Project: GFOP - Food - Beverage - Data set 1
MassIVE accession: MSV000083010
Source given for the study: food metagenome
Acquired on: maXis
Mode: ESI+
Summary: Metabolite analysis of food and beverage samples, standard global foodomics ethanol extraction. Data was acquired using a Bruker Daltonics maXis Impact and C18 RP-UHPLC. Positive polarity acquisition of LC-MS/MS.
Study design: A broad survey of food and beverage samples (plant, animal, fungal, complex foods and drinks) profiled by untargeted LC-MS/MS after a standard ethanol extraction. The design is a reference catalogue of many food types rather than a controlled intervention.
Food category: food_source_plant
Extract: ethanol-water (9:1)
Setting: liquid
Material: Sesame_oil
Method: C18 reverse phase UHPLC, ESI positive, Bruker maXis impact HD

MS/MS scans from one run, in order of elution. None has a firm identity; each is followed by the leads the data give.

Spectrum(spectrum="S1", selected_ion_mz=265.1123, rt_s=163, ms2=[(265.1122, 72, "C12H17N4OS+ precursor"), (247.1017, 5, "C12H15N4S+"), (236.0891, 4), (235.0965, 17), (234.0934, 100, "C11H14N4S+•"), (233.0834, 3), (219.0726, 4), (207.0607, 4), (201.1122, 4), (176.0396, 3), (150.0407, 4), (149.0817, 7)])
ID: Ion formula probably C12H17N4OS+.

Spectrum(spectrum="S2", selected_ion_mz=169.0770, rt_s=180, ms2=[(169.0769, 100, "C11H9N2+ precursor"), (142.0663, 7, "C10H8N+"), (141.0574, 1), (140.0492, 1), (116.0576, 2), (115.0551, 20, "C9H7+")])
ID: [M+H]+ of C11H8N2; best candidate, uncertain: Norharman, c1ccc2c(c1)[nH]c1cnccc12. Likely class: Indoles and derivatives.
Ranked candidates for C11H8N2 [M+H]+: Norharman, c1ccc2c(c1)[nH]c1cnccc12, p=0.58; 5-Carboline, c1ccc2c(c1)[nH]c1ccncc12, p=0.05; other, p=0.37

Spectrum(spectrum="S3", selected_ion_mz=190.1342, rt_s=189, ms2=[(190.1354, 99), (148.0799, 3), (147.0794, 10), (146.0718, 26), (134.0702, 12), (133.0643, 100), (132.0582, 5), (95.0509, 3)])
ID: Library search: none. Tentative formulas, best first: C11H16N3+, score 0.40. Small ions: 146.0718 C8H8N3+.

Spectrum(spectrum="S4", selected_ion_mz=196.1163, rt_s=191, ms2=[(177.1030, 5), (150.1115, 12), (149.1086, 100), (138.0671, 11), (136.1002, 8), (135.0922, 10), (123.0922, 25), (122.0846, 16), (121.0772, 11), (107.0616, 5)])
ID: C10H15N2O2+; most likely C10H14N2O2 as [M+H]+. No structure assigned. Likely class: Diazines. What was isolated is the M+1 isotope of that ion.

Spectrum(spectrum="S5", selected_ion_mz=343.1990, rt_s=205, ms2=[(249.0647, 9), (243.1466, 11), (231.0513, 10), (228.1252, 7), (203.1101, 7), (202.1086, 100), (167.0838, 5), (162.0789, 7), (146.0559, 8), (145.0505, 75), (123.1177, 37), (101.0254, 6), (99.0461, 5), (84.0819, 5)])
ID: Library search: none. Formula: undetermined. Small ions: 123.1177 C9H15+, 84.0819 C5H10N+.

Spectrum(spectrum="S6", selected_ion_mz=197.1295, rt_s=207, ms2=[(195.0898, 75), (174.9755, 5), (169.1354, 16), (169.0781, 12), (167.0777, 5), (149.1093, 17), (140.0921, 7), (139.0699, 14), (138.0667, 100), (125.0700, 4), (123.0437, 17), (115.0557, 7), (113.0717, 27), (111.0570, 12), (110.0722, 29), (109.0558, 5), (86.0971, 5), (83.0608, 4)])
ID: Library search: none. Formula: undetermined. Precursor loses CO to 169.1354. Small ions: 169.1354 C9H17N2O+, 138.0667 C6H8N3O+, 113.0717 C5H9N2O+, 111.0570 C5H7N2O+.

Spectrum(spectrum="S7", selected_ion_mz=217.1079, rt_s=209, ms2=[(217.1089, 9, "C10H17O5+ precursor"), (174.0846, 4), (173.0818, 40, "C8H13O4+"), (161.0725, 5), (159.0927, 3), (156.0748, 8), (155.0713, 100, "C8H11O3+"), (137.0601, 4, "C8H9O2+"), (129.0553, 9, "C6H9O3+"), (127.0767, 18, "C7H11O2+"), (113.0595, 22, "C6H9O2+"), (112.0487, 4), (111.0450, 78, "C6H7O2+"), (101.0605, 17, "C5H9O2+"), (99.0443, 12, "C5H7O2+"), (83.0509, 37)])
ID: [M+H]+ of C10H16O5; best candidate, uncertain: Lactone G (AA-DEG), O=C1CCCCC(=O)OCCOCCO1.
Ranked candidates for C10H16O5 [M+H]+: Lactone G (AA-DEG), O=C1CCCCC(=O)OCCOCCO1, p=0.60; other, p=0.40

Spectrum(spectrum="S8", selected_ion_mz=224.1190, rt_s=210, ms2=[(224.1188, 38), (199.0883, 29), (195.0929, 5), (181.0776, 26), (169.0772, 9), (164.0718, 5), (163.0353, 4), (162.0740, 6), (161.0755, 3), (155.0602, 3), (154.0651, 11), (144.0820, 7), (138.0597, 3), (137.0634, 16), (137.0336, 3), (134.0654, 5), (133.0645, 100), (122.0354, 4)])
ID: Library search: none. Tentative formulas, best first: C14H14N3+, score 0.75. If right, neutral C14H13N3, [M+H]+. If C14H14N3+: peaks explained: 195.0929 C13H11N2+, 181.0776 C12H9N2+, 169.0772 C11H9N2+, 154.0651 C11H8N+, 144.0820 C10H10N+.

Spectrum(spectrum="S9", selected_ion_mz=260.0922, rt_s=215, ms2=[(241.1373, 5), (232.1104, 6), (231.1083, 5), (215.0917, 8), (214.0885, 26, "C13H12NO2+"), (202.1018, 5), (200.0930, 6), (196.0727, 6), (186.0955, 7), (177.1428, 5), (171.0648, 5), (170.0634, 13), (169.0680, 5), (161.0659, 4), (159.0926, 6), (159.0449, 100, "C10H7O2+"), (143.0680, 5), (136.0985, 5), (132.0500, 5), (131.0509, 49, "C9H7O+"), (131.0034, 5), (107.0573, 5)])
ID: C14H14NO4+; most likely C14H13NO4 as [M+H]+. No structure assigned.

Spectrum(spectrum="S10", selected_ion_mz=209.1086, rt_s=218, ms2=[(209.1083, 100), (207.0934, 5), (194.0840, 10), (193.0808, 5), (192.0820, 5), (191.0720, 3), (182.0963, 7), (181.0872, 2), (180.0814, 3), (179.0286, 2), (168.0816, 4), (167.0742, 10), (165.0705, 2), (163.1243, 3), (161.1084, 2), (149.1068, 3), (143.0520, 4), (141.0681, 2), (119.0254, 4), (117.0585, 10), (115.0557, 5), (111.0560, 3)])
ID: The ion is C14H13N2+.

Spectrum(spectrum="S11", selected_ion_mz=284.1389, rt_s=230, ms2=[(284.1364, 12), (282.1587, 11), (268.1225, 10), (268.0834, 6), (239.1092, 5), (228.0863, 12), (227.0807, 46), (225.1053, 6, "C14H13N2O+"), (170.0593, 12), (169.0773, 18, "C11H9N2+"), (164.0701, 5), (161.0708, 7), (151.0415, 6), (149.1052, 5), (134.0535, 5), (132.0797, 5), (131.0709, 12), (131.0540, 6), (130.0658, 100, "C9H8N+"), (122.0678, 5), (121.0654, 12, "C8H9O+"), (103.0563, 6)])
ID: [M+H]+ of C16H17N3O2: cyclo(L-Trp-L-Pro), O=C1NC(Cc2c[nH]c3ccccc23)C(=O)N2CCCC12, or an isomer much like it. Likely class: Carboxylic acids and derivatives. This scan alone may not settle the call.
Ranked candidates for C16H17N3O2 [M+H]+: cyclo(L-Trp-L-Pro), O=C1NC(Cc2c[nH]c3ccccc23)C(=O)N2CCCC12, p=0.91; other, p=0.09

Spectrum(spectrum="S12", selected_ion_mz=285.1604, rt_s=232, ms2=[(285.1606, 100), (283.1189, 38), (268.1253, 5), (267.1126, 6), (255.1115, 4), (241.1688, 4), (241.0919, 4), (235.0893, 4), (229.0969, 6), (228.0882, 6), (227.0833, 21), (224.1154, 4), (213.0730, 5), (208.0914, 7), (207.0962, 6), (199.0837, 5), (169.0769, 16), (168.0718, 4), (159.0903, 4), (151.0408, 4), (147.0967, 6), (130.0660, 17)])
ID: C17H21N2O2+; most likely C17H20N2O2 as [M+H]+. No structure assigned.

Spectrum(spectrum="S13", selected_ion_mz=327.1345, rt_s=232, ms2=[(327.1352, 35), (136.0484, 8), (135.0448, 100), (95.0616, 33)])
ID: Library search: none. Tentative formulas, best first: C18H19N2O4+, score 0.88. If right, neutral C18H18N2O4, [M+H]+. If C18H19N2O4+: main product ions: 135.0448 C8H7O2+, 95.0616 C5H7N2+.

Spectrum(spectrum="S14", selected_ion_mz=465.1552, rt_s=237, ms2=[(465.1558, 34, "C26H25O8+ precursor"), (435.1450, 11, "C25H23O7+"), (247.0967, 21, "C14H15O4+"), (233.0819, 17, "C13H13O4+"), (217.0865, 46, "C13H13O3+"), (203.0708, 10, "C12H11O3+"), (201.0920, 36, "C13H13O2+"), (201.0560, 44, "C12H9O3+"), (199.0765, 15, "C13H11O2+"), (189.0922, 22, "C12H13O2+"), (188.0809, 13), (187.0762, 100, "C12H11O2+"), (185.0603, 17, "C12H9O2+"), (173.0611, 56, "C11H9O2+"), (171.0810, 14, "C12H11O+"), (161.0607, 15, "C10H9O2+"), (159.0813, 19, "C11H11O+"), (157.0652, 18, "C11H9O+"), (149.0604, 26, "C9H9O2+"), (149.0254, 12, "C8H5O3+"), (143.0501, 26, "C10H7O+"), (135.0451, 26, "C8H7O2+")])
ID: Ion formula probably C26H25O8+.

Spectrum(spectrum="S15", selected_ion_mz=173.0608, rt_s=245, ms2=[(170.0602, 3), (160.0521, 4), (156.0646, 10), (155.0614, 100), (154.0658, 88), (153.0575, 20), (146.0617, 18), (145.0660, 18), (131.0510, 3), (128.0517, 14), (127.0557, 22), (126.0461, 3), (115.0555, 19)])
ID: Ion formula probably C11H9O2+. May be an in-source fragment. Some main peaks are unassigned, so the spectrum may be mixed.
